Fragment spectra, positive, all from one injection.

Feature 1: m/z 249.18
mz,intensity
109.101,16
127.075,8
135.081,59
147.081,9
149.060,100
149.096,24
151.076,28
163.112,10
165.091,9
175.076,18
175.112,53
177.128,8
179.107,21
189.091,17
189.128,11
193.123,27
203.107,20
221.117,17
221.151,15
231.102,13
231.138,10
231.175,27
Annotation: No annotation. RT 3.6 min.

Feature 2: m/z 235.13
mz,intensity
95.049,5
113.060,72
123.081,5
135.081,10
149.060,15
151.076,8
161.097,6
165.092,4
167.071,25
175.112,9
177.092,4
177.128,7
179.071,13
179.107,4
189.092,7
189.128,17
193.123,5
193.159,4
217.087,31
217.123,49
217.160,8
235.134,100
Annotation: By mass alone: 123.081 C8H11O+, 113.060 C6H9O2+. RT 3.7 min.

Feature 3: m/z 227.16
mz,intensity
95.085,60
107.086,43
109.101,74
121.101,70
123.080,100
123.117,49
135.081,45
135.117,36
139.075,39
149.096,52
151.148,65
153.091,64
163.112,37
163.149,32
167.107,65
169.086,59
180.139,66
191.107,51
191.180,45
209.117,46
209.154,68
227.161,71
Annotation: By mass alone: 163.149 C12H19+. RT 3.8 min.

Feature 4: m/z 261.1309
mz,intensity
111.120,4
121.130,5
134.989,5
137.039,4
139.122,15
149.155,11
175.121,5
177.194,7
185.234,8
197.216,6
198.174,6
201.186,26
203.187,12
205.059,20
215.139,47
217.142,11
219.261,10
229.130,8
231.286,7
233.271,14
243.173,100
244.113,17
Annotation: By mass alone: 139.122 C8H15N2+. RT 3.8 min.

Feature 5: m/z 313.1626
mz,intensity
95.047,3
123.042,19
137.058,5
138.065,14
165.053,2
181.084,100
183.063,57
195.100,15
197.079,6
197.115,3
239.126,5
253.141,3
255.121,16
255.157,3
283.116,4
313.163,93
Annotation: Not annotated. RT 3.8 min.

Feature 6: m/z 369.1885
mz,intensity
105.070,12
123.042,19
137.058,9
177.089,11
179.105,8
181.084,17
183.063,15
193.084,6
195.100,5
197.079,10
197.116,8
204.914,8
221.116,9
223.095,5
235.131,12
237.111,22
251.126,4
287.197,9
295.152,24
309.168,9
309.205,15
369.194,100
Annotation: By mass alone: 105.070 C8H9+. RT 3.9 min.

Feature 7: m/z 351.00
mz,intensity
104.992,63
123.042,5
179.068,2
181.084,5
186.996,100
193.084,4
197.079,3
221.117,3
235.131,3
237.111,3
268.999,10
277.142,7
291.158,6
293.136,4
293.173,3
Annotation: Reads as salt cluster ion (C8H12O8Na5+). (p = 0.66). RT 3.9 min.

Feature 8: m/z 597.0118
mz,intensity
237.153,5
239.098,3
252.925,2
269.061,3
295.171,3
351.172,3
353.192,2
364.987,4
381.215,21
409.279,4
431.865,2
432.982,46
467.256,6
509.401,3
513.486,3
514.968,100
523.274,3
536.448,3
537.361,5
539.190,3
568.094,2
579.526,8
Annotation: Reads as salt cluster ion (C14H21O14Na8+). This scan alone may not settle the call. (p = 0.92). RT 3.9 min.

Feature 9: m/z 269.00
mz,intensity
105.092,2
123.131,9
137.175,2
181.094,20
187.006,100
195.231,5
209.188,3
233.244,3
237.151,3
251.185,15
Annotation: Reads as salt cluster ion (C6H9O6Na4+). This scan alone may not settle the call. (p = 0.89). RT 4.0 min.

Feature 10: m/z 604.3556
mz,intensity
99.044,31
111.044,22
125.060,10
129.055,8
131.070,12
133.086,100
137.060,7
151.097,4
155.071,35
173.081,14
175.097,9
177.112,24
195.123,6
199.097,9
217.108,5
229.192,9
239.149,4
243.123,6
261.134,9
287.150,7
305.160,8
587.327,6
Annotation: By mass alone: 155.071 C8H11O3+, 133.086 C6H13O3+, 131.070 C6H11O3+. Often a marker: 133.086 (polyethylene glycol unit); isomers are possible. RT 4.4 min.

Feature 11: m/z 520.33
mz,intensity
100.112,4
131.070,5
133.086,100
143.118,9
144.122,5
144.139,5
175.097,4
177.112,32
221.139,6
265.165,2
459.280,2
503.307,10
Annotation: By mass alone: 143.118 C7H15N2O+, 133.086 C6H13O3+. Often a marker: 133.086 (polyethylene glycol unit); isomers are possible. RT 4.4 min.

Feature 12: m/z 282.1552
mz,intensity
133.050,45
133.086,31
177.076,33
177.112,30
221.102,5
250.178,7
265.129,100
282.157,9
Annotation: By mass alone: 133.086 C6H13O3+. Often a marker: 133.086 (polyethylene glycol unit); isomers are possible. RT 4.6 min.

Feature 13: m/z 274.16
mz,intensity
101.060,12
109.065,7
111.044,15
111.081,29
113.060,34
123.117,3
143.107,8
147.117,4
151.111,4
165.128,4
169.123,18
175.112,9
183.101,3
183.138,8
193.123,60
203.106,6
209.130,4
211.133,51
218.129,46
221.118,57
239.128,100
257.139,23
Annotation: By mass alone: 169.123 C10H17O2+, 143.107 C8H15O2+, 113.060 C6H9O2+. RT 5.0 min.

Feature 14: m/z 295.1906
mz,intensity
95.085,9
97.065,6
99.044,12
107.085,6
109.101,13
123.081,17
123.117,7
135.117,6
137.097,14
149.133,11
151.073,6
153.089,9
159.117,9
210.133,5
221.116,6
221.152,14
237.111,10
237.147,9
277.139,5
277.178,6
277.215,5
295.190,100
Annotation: By mass alone: 159.117 C12H15+, 149.133 C11H17+, 137.097 C9H13O+, 135.117 C10H15+, 123.117 C9H15+, 109.101 C8H13+, 107.085 C8H11+, 95.085 C7H11+. RT 5.0 min.

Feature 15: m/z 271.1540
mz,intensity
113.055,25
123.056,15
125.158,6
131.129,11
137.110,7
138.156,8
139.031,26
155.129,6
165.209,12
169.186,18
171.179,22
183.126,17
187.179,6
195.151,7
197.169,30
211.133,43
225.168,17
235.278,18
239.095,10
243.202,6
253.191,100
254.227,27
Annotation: By mass alone: 131.129 C5H15N4+. RT 5.1 min.

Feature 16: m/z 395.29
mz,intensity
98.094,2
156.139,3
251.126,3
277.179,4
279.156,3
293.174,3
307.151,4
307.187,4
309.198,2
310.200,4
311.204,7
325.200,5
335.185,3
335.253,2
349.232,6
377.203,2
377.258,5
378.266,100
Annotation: Unknown. RT 5.1 min.

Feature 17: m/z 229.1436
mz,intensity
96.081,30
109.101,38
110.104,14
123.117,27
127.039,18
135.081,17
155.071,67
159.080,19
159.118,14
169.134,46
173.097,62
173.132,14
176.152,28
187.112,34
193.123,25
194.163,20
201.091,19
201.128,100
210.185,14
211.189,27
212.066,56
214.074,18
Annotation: By mass alone: 155.071 C8H11O3+, 123.117 C9H15+, 109.101 C8H13+, 96.081 C6H10N+. RT 5.2 min.

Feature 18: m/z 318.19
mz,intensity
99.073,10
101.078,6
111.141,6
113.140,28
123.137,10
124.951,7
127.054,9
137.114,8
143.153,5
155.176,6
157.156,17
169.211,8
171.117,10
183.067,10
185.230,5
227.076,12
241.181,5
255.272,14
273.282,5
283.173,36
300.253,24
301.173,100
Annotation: By mass alone: 171.117 C13H15+, 127.054 C10H7+. RT 5.4 min.

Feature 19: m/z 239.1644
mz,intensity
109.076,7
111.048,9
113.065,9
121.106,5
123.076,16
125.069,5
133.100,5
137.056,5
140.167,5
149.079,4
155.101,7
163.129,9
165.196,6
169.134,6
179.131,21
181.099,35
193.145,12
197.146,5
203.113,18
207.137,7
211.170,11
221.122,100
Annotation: By mass alone: 169.134 C9H17N2O+. RT 5.7 min.

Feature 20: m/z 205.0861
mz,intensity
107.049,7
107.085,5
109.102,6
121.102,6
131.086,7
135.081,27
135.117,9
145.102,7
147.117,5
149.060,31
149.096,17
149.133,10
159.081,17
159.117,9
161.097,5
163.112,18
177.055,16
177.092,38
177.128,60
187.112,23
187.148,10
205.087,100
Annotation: By mass alone: 145.102 C11H13+, 135.081 C9H11O+, 131.086 C10H11+, 107.085 C8H11+. RT 5.9 min.

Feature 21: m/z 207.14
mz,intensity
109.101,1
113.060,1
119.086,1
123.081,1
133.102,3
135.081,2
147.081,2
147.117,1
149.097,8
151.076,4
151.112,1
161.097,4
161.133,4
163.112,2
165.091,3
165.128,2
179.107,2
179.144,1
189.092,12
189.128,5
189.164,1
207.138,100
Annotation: By mass alone: 165.128 C11H17O+, 163.112 C11H15O+, 161.133 C12H17+, 151.112 C10H15O+, 149.097 C10H13O+, 147.117 C11H15+, 135.081 C9H11O+, 133.102 C10H13+, 123.081 C8H11O+, 119.086 C9H11+, 113.060 C6H9O2+, 109.101 C8H13+. RT 5.9 min.

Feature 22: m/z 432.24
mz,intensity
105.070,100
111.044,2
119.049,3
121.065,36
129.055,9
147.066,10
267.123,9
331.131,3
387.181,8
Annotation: By mass alone: 129.055 C6H9O3+, 121.065 C8H9O+, 105.070 C8H9+. RT 6.1 min.

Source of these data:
Organism: Homo sapiens
MS platform: LTQ Orbitrap Velos
Preparation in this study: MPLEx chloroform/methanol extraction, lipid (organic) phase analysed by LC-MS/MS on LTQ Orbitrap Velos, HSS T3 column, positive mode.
Time: 36 h
Treatment: mock infection
Material: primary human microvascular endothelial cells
Extract: MPLEx chloroform phase (lipids)
Method: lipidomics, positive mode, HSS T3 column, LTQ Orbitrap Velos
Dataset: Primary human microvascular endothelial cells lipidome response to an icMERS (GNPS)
